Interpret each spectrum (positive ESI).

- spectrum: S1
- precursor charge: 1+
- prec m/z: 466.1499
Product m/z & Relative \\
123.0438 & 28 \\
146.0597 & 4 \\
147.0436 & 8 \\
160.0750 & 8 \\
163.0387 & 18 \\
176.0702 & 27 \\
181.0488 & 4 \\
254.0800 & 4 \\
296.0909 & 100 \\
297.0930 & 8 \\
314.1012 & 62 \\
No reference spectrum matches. Ranked ion formulas (unconfirmed): C25H24NO8+ 0.66. If C25H24NO8+: assigned ions: 314.1012 C17H16NO5+, 296.0909 C17H14NO4+, 254.0800 C15H12NO3+, 181.0488 C9H9O4+, 176.0702 C10H10NO2+, 163.0387 C9H7O3+, 160.0750 C10H10NO+, 147.0436 C9H7O2+, 123.0438 C7H7O2+. RT = 8.3 min

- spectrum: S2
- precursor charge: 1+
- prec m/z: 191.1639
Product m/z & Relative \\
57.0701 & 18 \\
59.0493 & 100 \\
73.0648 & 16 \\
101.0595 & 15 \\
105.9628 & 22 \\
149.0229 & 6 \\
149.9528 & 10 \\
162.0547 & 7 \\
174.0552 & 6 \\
Likely formula C10H22O3 ([M+H]+, ion C10H23O3+). Class: Organooxygen compounds. RT = 8.3 min.
Ranked candidates for C10H22O3 [M+H]+: 1-(1-butoxypropan-2-yloxy)propan-2-ol, CCCCOCC(C)OCC(C)O 0.18 | 2-(2-butoxypropoxy)propan-1-ol, CCCCOC(C)COC(C)CO 0.05 | not listed 0.77
Peak assignments: m/z 57.0701 C4H9+ | m/z 59.0493 C3H7O+ | m/z 73.0648 C4H9O+ | m/z 101.0595 C5H9O2+ (C5H14O lost)

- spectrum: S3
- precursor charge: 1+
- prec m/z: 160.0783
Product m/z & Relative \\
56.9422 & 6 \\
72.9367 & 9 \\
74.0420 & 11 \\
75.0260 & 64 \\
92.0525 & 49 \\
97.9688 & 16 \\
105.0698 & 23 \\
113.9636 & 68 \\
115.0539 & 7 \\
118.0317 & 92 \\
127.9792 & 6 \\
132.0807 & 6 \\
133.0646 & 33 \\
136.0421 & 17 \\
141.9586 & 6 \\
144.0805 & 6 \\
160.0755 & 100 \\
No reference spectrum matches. No formula scored well. Mass differences fit C3H6 to 118.0317. RT = 8.2 min

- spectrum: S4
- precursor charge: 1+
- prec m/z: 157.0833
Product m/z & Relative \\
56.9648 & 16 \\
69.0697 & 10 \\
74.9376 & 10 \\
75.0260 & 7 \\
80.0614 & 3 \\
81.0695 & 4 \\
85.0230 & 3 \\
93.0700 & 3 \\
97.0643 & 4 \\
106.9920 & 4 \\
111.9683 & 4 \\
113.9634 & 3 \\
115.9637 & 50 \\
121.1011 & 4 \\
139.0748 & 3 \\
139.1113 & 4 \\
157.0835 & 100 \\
Ion formula C6H14NaO3+; adduct and structure open. This ion alone may not settle the call. RT = 8.3 min

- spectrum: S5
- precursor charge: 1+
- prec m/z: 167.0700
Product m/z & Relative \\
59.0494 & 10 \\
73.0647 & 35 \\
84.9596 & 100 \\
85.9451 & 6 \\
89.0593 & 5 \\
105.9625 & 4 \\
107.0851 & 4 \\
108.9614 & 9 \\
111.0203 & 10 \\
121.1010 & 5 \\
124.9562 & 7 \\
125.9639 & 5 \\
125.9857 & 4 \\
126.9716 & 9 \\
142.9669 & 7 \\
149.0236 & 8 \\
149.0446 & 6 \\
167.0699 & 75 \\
Likely formula C9H10O3 ([M+H]+, ion C9H11O3+). RT = 8.4 min

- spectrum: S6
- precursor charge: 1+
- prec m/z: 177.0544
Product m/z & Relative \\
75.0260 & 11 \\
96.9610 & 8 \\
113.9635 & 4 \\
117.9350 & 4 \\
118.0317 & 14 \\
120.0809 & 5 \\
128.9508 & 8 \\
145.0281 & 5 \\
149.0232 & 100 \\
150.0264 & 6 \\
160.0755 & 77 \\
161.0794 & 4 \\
[M+H-H2O]+ of C10H10O4; probably Monoethyl phthalate, CCOC(=O)c1ccccc1C(=O)O or a near isomer. Much of the strong signal is not assigned to this ion. RT = 8.3 min

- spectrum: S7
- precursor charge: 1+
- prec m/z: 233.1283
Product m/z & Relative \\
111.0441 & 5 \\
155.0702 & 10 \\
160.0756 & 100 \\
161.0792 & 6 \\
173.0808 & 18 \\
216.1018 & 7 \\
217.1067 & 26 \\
Likely formula C13H16N2O2 ([M+H]+, ion C13H17N2O2+). This scan alone may not settle the call. RT = 8.3 min.
Peak assignments: m/z 111.0441 C6H7O2+ | m/z 160.0756 C10H10NO+ (C3H7NO lost) | m/z 216.1018 C13H14NO2+ (NH3 lost)

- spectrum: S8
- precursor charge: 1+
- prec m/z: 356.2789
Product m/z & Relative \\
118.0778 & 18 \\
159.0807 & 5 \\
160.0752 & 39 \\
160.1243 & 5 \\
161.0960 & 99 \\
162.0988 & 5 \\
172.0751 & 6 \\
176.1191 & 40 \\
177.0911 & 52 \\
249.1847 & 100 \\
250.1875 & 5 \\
Tentative composition C20H38NO4+. RT = 8.3 min.
Peak assignments: m/z 118.0778 C9H10+• | m/z 159.0807 C11H11O+ | m/z 160.0752 C10H10NO+ | m/z 161.0960 C11H13O+ | m/z 176.1191 C12H16O+• | m/z 177.0911 C11H13O2+

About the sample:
Organisms in the study include: Aspergillaceae sp., Meruliaceae sp.
MS platform: Q Exactive Plus
Sample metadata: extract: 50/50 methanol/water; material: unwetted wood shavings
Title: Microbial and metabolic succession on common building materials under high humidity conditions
Keywords: metabolomics, built environment, wood
